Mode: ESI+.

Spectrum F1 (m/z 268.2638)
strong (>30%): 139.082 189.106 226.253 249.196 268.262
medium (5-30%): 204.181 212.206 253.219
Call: Best ion formula, uncertain: C17H34NO+. This scan alone may not settle the call. Observed at 328 s.

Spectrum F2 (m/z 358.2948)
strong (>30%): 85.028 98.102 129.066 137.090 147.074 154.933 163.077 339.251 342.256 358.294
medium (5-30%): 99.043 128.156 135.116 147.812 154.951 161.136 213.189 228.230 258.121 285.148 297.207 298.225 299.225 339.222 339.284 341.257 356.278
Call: Best ion formula, uncertain: C20H40NO4+. This scan alone may not settle the call. Some main peaks are unassigned, so the spectrum may be mixed. Observed at 325 s.

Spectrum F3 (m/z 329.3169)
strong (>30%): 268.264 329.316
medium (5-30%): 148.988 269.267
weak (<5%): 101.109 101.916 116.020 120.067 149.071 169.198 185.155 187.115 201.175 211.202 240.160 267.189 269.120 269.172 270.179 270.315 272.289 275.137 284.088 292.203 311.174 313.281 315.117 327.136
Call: Likely formula C19H40N2O2 ([M+H]+, ion C19H41N2O2+). This scan alone may not settle the call. Observed at 326 s.
Peak formulas, by exact mass: 329.316 precursor | 268.264 C17H34NO+
Ranked candidates for C19H40N2O2 [M+H]+: N,N-dimethyl-3-(tetradecanoylamino)propan-1-amine oxide, CCCCCCCCCCCCCC(=O)NCCC[N+](C)(C)[O-]: 0.27 | not listed: 0.73

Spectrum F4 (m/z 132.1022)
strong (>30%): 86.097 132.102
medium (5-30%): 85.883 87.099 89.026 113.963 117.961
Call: Likely formula C6H13NO2 ([M+H]+, ion C6H14NO2+). Class: Carboxylic acids and derivatives. This scan alone may not settle the call. Observed at 325 s.
Peak formulas, by exact mass: 132.102 precursor | 86.097 C5H12N+
Ranked candidates for C6H13NO2 [M+H]+: Leucine, CC(C)CC(N)C(=O)O: 0.23 | Isoleucine, CCC(C)C(N)C(=O)O: 0.03 | not listed: 0.74

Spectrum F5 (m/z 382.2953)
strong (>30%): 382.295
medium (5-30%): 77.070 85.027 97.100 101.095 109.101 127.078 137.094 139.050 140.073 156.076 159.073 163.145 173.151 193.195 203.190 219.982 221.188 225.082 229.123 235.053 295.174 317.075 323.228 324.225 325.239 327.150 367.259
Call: Best ion formula, uncertain: C22H40NO4+. Observed at 326 s.

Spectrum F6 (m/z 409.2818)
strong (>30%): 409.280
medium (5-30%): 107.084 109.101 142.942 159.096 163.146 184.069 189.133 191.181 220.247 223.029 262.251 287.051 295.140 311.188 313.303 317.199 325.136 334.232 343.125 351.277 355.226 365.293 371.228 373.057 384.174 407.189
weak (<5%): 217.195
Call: Best ion formula, uncertain: C21H42KN2O3+. This ion alone may not settle the call. Observed at 322 s.

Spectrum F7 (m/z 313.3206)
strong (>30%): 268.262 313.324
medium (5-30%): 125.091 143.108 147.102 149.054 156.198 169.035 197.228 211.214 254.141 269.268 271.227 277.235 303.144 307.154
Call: Best ion formula, uncertain: C19H41N2O+. This scan alone may not settle the call. Observed at 328 s.

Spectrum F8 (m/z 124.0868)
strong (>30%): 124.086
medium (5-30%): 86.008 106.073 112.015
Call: Best ion formula, uncertain: C6H10N3+. This scan alone may not settle the call. Observed at 337 s.

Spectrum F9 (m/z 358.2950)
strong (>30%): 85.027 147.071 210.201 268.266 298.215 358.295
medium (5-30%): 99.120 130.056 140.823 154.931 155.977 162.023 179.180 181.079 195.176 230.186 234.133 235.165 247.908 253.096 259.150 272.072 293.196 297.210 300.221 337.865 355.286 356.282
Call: Best ion formula, uncertain: C20H40NO4+. This scan alone may not settle the call. Some main peaks are unassigned, so the spectrum may be mixed. Observed at 324 s.

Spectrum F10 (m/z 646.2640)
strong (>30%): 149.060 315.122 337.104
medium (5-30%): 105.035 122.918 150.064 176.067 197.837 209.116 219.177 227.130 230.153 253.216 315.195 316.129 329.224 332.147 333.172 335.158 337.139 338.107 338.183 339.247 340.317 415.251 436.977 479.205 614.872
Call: Best ion formula, uncertain: C36H40NO10+. This ion alone may not settle the call. Observed at 332 s.
Peak formulas, by exact mass: 479.205 C28H31O7+ | 338.183 C14H28NO8+ | 337.104 C20H17O5+ | 332.147 C18H22NO5+ | 329.224 C25H29+ | 315.195 C20H27O3+ | 315.122 C18H19O5+ | 253.216 C16H29O2+ | 230.153 C15H20NO+ | 209.116 C12H17O3+ | 149.060 C9H9O2+ | 105.035 C7H5O+

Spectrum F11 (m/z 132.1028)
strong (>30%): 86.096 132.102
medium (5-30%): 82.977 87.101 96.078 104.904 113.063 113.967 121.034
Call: Likely formula C6H13NO2 ([M+H]+, ion C6H14NO2+). Class: Carboxylic acids and derivatives. This scan alone may not settle the call. Observed at 323 s.
Peak formulas, by exact mass: 132.102 precursor | 86.096 C5H12N+
Ranked candidates for C6H13NO2 [M+H]+: Leucine, CC(C)CC(N)C(=O)O: 0.23 | Isoleucine, CCC(C)C(N)C(=O)O: 0.03 | not listed: 0.74

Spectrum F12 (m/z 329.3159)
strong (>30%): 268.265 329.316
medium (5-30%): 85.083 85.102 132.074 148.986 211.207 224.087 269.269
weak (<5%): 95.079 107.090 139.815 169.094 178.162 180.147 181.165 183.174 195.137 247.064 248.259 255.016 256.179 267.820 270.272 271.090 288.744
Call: Likely formula C19H40N2O2 ([M+H]+, ion C19H41N2O2+). This scan alone may not settle the call. Observed at 329 s.
Peak formulas, by exact mass: 329.316 precursor | 268.265 C17H34NO+ | 211.207 C14H27O+ | 85.102 C6H13+
Ranked candidates for C19H40N2O2 [M+H]+: N,N-dimethyl-3-(tetradecanoylamino)propan-1-amine oxide, CCCCCCCCCCCCCC(=O)NCCC[N+](C)(C)[O-]: 0.27 | not listed: 0.73

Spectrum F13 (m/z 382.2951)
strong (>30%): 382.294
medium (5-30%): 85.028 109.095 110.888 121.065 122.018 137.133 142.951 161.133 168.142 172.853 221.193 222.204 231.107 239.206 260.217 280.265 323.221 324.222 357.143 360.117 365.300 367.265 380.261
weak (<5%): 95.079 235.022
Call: Best ion formula, uncertain: C22H40NO4+. Observed at 325 s.

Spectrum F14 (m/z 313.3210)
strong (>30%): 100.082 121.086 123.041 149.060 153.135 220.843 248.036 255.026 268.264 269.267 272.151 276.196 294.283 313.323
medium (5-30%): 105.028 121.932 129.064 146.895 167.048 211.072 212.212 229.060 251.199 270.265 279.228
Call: Best ion formula, uncertain: C19H41N2O+. This scan alone may not settle the call. Some main peaks are unassigned, so the spectrum may be mixed. Observed at 330 s.

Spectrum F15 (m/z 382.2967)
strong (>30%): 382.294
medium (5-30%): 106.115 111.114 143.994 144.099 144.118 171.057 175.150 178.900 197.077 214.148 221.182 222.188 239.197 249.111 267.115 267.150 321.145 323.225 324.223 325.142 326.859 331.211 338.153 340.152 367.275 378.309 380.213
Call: Best ion formula, uncertain: C22H40NO4+. This scan alone may not settle the call. Some main peaks are unassigned, so the spectrum may be mixed. Observed at 329 s.

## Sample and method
Organism: Homo sapiens
MS platform: maXis
Method: C18 positive ESI, maXis Q-TOF
Treatment: common beauty products applied
Clinical group: healthy
Material: skin swab, Armpit
Time: week 6
Study: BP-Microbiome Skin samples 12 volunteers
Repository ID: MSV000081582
